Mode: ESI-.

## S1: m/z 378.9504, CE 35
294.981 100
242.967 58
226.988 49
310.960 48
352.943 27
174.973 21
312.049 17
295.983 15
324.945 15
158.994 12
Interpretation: Reads as inorganic or metal-containing ion.

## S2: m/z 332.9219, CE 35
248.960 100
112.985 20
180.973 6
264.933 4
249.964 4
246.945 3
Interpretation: Reads as inorganic or metal-containing ion.

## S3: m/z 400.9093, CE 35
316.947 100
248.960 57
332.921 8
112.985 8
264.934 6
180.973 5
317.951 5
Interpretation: Reads as inorganic or metal-containing ion.

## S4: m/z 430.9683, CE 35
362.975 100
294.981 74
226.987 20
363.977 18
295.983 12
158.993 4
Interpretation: Reads as inorganic or metal-containing ion.

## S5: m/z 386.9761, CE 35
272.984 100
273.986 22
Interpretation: Reads as inorganic or metal-containing ion.

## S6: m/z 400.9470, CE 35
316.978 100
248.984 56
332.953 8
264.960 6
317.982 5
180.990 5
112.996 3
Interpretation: Reads as inorganic or metal-containing ion.

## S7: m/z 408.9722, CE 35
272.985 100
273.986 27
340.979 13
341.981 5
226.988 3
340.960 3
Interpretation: Reads as inorganic or metal-containing ion.

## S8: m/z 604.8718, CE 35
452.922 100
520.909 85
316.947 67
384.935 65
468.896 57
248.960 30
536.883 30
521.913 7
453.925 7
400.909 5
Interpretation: Reads as inorganic or metal-containing ion.

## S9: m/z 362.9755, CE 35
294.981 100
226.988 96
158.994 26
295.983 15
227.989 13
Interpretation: Reads as inorganic or metal-containing ion.

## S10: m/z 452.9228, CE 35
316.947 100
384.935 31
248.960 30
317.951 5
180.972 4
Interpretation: Reads as inorganic or metal-containing ion.

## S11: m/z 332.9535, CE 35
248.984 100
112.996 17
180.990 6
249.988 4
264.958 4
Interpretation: Reads as inorganic or metal-containing ion.

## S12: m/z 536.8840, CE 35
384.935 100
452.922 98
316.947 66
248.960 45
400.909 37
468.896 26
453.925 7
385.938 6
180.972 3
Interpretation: Reads as inorganic or metal-containing ion.

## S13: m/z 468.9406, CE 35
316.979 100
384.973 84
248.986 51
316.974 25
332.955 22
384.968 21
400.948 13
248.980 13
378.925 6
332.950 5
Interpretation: Reads as inorganic or metal-containing ion.

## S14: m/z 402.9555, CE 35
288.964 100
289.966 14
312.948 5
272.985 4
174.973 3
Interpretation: Reads as inorganic or metal-containing ion.

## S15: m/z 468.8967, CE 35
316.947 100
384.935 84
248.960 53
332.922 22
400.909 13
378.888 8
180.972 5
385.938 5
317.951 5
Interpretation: Reads as inorganic or metal-containing ion.
